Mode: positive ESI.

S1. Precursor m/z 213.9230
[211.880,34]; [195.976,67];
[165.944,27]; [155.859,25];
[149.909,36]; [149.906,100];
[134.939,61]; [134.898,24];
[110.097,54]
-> Neutral losses: CH2O2 + H2O to 149.906. The spectrum may be mixed. Elutes at 0.4 min. Collision energy 15.

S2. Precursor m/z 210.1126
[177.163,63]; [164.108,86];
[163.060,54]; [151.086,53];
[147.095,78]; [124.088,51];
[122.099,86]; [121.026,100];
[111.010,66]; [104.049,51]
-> Best ion formula, uncertain: C11H16NO3+. Some main peaks are unassigned, so the spectrum may be mixed. Elutes at 2.2 min. Collision energy 15.

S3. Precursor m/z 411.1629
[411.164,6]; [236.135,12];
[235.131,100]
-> Neutral losses: C6H8O6 to 235.131. Elutes at 2.6 min. Collision energy 15.

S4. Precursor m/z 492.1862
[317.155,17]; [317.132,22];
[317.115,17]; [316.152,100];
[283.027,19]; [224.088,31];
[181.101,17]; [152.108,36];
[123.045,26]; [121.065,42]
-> Neutral losses: C6H8O6 to 316.152. Fragments with one fitting formula: 152.108 C9H14NO+. Elutes at 3.3 min. Collision energy 15.

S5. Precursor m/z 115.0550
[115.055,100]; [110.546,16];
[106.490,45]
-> Best ion formula, uncertain: C9H7+. Possibly formed in the source. Elutes at 3.7 min. Collision energy 15.

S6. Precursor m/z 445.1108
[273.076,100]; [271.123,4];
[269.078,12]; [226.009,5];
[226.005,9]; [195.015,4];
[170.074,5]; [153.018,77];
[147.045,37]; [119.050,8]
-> Neutral losses: C6H8O6 to 269.078. Elutes at 3.9 min. Collision energy 15.

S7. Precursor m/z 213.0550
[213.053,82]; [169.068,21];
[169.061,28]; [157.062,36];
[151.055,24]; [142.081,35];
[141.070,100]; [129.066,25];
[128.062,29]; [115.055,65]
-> Composition C13H9O3+; not identified further. Elutes at 4.5 min. Collision energy 15.

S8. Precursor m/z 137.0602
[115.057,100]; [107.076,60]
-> Best ion formula, uncertain: C8H9O2+. Possibly formed in the source. Some main peaks are unassigned, so the spectrum may be mixed. Elutes at 6.0 min. Collision energy 15.

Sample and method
Instrument: Waters SYNAPT G2-S
